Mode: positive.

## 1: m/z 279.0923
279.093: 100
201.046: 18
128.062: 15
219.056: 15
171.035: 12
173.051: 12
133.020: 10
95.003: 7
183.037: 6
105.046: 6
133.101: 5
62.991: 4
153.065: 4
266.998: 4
Tentatively Triphenylphosphine oxide, O=P(c1ccccc1)(c1ccccc1)c1ccccc1 (C18H15OP, [M+H]+). RT = 26.0 min

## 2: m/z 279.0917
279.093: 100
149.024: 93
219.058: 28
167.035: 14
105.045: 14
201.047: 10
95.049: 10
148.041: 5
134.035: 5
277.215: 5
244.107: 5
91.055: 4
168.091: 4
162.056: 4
The ion is C18H16OP+. A better scan would help confirm this. Some main peaks are unassigned, so the spectrum may be mixed. RT = 27.0 min

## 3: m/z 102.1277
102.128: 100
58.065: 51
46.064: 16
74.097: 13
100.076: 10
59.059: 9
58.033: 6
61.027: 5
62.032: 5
[M+H]+ of C6H15N, probably Triethylamine, CCN(CC)CC. Likely class: Organonitrogen compounds. A better scan would help confirm this. RT = 26.1 min.
Possible structures for C6H15N [M+H]+ (probability): Triethylamine, CCN(CC)CC 0.76; other 0.24
Peak assignments: 46.064 C2H8N+ (C4H8 lost); 58.065 C3H8N+ (C3H8 lost); 74.097 C4H12N+ (C2H4 lost); 102.128 C6H16N+ (precursor)

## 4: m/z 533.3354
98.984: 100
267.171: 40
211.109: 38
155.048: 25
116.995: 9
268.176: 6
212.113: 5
Tentatively Triisobutyl phosphate, CC(C)COP(=O)(OCC(C)C)OCC(C)C or a related isomer (C12H27O4P, [2M+H]+). Another ion of the same compound would help confirm this. RT = 28.4 min.
Peak assignments: 98.984 H4O4P+; 211.109 C8H20O4P+; 267.171 C12H28O4P+

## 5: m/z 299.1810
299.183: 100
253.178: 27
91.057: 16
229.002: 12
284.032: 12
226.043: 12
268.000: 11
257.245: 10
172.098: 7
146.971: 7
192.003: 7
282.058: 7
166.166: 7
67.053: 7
Losses from the precursor: CH2O2 to 253.178. RT = 26.1 min

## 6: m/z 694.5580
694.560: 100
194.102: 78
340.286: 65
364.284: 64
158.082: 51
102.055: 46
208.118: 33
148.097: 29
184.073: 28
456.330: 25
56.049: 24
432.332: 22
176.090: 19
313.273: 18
By mass alone: 158.082 C7H12NO3+, 148.097 C6H14NO3+, 102.055 C4H8NO2+, 56.049 C3H6N+. RT = 27.8 min

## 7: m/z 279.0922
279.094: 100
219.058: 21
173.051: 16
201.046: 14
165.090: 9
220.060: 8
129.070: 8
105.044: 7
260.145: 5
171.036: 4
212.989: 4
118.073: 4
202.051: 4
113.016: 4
Losses from the precursor: C6H6 to 201.046. RT = 26.4 min

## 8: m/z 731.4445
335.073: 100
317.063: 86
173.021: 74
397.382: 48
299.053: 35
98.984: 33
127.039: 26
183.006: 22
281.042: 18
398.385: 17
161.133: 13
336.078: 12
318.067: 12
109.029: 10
By mass alone: 161.133 C12H17+, 127.039 C6H7O3+. RT = 26.9 min

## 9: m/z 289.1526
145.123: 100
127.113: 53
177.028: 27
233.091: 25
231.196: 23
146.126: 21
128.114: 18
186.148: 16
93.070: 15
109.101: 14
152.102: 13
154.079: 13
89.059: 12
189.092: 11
Best ion formula, uncertain: C12H27NaO4P+. A better scan would help confirm this. RT = 28.3 min

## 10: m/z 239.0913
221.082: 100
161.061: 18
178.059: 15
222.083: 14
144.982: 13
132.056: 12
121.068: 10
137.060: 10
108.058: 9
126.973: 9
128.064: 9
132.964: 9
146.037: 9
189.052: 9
Losses from the precursor: H2O to 221.082. Formula candidates: C12H15O5+ 0.51. If right, neutral C12H14O5, [M+H]+. Assuming C12H15O5+: main product ions: 221.082 C12H13O4+, 161.061 C10H9O2+, 137.060 C8H9O2+. RT = 27.7 min

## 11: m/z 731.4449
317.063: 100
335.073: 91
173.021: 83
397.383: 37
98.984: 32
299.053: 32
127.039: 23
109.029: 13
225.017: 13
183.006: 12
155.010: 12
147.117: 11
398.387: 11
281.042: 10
By mass alone: 147.117 C11H15+, 127.039 C6H7O3+, 109.029 C6H5O2+. RT = 27.3 min

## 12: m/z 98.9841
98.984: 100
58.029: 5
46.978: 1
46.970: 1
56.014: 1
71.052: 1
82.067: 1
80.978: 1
Best ion formula, uncertain: H4O4P+. May be an in-source fragment. RT = 28.3 min

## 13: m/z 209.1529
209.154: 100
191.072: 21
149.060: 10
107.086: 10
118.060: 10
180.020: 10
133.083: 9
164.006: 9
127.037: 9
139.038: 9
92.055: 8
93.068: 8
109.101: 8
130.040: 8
Best ion formula, uncertain: C13H21O2+. RT = 26.3 min

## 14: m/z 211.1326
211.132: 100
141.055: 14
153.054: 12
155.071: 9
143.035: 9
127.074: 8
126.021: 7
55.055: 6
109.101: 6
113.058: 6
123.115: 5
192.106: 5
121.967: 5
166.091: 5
Best ion formula, uncertain: C12H19O3+. RT = 27.5 min

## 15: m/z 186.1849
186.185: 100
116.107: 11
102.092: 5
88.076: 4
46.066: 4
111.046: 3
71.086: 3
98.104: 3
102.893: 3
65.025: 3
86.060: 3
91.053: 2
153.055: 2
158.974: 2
C11H24NO+; most likely C11H23NO as [M+H]+. No structure assigned. RT = 26.5 min

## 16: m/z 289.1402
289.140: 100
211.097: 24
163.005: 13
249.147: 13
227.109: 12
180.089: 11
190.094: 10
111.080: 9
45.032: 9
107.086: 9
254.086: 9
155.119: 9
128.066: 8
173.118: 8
Best ion formula, uncertain: C15H22NaO4+. RT = 27.3 min

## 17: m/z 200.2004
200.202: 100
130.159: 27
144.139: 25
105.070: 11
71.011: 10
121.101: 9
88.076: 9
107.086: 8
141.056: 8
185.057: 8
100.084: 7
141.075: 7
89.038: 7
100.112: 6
C12H26NO+; most likely C12H25NO as [M+H]+. No structure assigned. RT = 27.3 min

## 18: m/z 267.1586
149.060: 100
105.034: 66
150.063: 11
Tentatively 2-(2-butoxyethoxy)ethyl benzoate, CCCCOCCOCCOC(=O)c1ccccc1 (C15H22O4, [M+H]+). Likely class: Benzene and substituted derivatives. RT = 27.0 min.
Possible structures for C15H22O4 [M+H]+ (probability): 2-(2-butoxyethoxy)ethyl benzoate, CCCCOCCOCCOC(=O)c1ccccc1 0.69; other 0.31
Peak assignments: 105.034 C7H5O+; 149.060 C9H9O2+

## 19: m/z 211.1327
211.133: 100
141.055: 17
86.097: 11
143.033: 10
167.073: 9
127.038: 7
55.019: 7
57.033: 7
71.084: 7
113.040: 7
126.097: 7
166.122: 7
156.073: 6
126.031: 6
By mass alone: 141.055 C7H9O3+, 86.097 C5H12N+. Possible markers: 86.097 (leucine or isoleucine immonium). RT = 26.5 min

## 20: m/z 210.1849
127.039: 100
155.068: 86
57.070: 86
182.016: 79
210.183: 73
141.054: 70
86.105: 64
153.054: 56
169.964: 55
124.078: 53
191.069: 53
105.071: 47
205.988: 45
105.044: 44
By mass alone: 57.070 C4H9+. RT = 26.1 min

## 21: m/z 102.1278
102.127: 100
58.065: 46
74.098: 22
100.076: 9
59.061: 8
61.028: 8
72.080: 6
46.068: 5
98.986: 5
The ion is C6H16N+. A better scan would help confirm this. RT = 27.0 min

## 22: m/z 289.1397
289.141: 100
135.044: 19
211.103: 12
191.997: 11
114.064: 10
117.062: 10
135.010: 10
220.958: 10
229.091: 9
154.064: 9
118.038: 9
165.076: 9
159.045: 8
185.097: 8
The ion is C15H22NaO4+. Another ion of the same compound would help confirm this. RT = 26.8 min

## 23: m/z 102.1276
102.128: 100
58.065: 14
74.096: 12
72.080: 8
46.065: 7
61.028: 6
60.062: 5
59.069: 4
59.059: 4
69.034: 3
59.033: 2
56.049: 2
C6H16N+; most likely C6H15N as [M+H]+. No structure assigned. RT = 27.9 min.
Possible structures for C6H15N [M+H]+ (probability): Triethylamine, CCN(CC)CC 0.47; other 0.53
Peak assignments: 46.065 C2H8N+ (C4H8 lost); 58.065 C3H8N+ (C3H8 lost); 72.080 C4H10N+ (C2H6 lost); 74.096 C4H12N+ (C2H4 lost); 102.128 C6H16N+ (precursor)

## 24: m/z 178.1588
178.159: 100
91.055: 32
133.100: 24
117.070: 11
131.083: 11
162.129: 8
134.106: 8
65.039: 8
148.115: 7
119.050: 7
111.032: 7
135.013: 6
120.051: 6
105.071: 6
Best ion formula, uncertain: C12H20N+. RT = 27.1 min

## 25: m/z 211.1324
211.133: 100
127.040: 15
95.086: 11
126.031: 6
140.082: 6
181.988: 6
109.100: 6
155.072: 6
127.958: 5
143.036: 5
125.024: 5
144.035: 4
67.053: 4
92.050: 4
Best ion formula, uncertain: C12H19O3+. RT = 28.0 min

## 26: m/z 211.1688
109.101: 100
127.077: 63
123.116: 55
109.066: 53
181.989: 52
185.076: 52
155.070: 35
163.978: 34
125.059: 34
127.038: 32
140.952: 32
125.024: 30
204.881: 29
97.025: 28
The ion is C13H23O2+. RT = 27.8 min

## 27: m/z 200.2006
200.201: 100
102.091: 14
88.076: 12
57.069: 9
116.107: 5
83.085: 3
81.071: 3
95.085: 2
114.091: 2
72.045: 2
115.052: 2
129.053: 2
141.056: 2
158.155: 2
C12H26NO+; most likely C12H25NO as [M+H]+. No structure assigned. RT = 28.3 min.
Possible structures for C12H25NO [M+H]+ (probability): Dodecanamide, CCCCCCCCCCCC(N)=O 0.46; N,N-Dimethyldecanamide, CCCCCCCCCC(=O)N(C)C 0.04; other 0.50
Peak assignments: 57.069 C4H9+; 72.045 C3H6NO+; 81.071 C6H9+; 83.085 C6H11+; 88.076 C4H10NO+; 95.085 C7H11+; 102.091 C5H12NO+ (C7H14 lost); 114.091 C6H12NO+ (C6H14 lost); 116.107 C6H14NO+ (C6H12 lost); 200.201 C12H26NO+ (precursor)

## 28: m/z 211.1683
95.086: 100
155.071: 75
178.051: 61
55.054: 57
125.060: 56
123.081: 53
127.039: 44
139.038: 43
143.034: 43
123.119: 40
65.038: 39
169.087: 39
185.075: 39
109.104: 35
By mass alone: 125.060 C7H9O2+, 123.081 C8H11O+, 95.086 C7H11+, 55.054 C4H7+. RT = 27.4 min

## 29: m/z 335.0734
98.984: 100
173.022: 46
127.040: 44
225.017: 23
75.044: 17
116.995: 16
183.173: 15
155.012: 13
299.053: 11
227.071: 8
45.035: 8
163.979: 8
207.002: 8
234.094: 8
Best ion formula, uncertain: C9H20O11P+. A better scan would help confirm this. RT = 27.2 min.
Possible structures for C9H19O11P [M+H]+ (probability): Glycerylphosphoinositol, O=P(O)(OCC(O)CO)OC1C(O)C(O)C(O)C(O)C1O 0.09; O=P(O)(O)OCC(O)COC1C(CO)OC(O)C(O)C1O 0.08; O=P(O)(O)OCC(CO)OC1OC(CO)C(O)C(O)C1O 0.03; other 0.80
Peak assignments: 75.044 C3H7O2+; 98.984 H4O4P+; 127.040 C6H7O3+; 173.022 C3H10O6P+; 299.053 C9H16O9P+ (2 H2O lost)

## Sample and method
Sample origin: Stereospermum acuminatissimum
Study design: Dereplication of iridoid-type compounds in an extract of Stereospermum acuminatissimum using GNPS molecular networking.
Project: extraction of irridoids from stereospermum genus.
Accession: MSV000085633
